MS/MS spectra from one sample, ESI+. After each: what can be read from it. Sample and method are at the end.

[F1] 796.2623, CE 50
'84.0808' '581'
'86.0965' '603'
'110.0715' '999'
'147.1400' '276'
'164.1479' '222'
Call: By mass alone: 110.0715 C5H8N3+, 86.0965 C5H12N+, 84.0808 C5H10N+. Commonly read as 110.0715 (histidine immonium), 86.0965 (leucine or isoleucine immonium), 84.0808 (lysine or pipecolate immonium), though other structures fit. The spectrum may be mixed. RT 811 s.

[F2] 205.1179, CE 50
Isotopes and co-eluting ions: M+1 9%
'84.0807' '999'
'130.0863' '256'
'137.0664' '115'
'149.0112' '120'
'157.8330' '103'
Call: Likely formula C8H16N2O4 ([M+H]+, ion C8H17N2O4+). Likely class: Carboxylic acids and derivatives. RT 811 s.
Candidates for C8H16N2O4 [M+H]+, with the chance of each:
CML - carboxymethyl lysine, NC(CCCCNCC(=O)O)C(=O)O, p=0.48
other, p=0.52

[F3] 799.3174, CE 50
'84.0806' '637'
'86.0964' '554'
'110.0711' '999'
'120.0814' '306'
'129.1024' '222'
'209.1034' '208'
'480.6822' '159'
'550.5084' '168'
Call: By mass alone: 110.0711 C5H8N3+, 86.0964 C5H12N+, 84.0806 C5H10N+. Commonly read as 110.0711 (histidine immonium), 86.0964 (leucine or isoleucine immonium), 84.0806 (lysine or pipecolate immonium), though other structures fit. The spectrum may be mixed. RT 811 s.

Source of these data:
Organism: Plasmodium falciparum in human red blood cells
Acquired on: Thermo Orbitrap Exploris 240
Sample: time: 12 h; health: infected; treatment: vehicle (DMSO); material: red blood cells; strain: PfD7-GFP; chromatography: HILIC; Atlantis Premier BEH Z-HILIC (100 x 2.1mm, 1.7um)
Study: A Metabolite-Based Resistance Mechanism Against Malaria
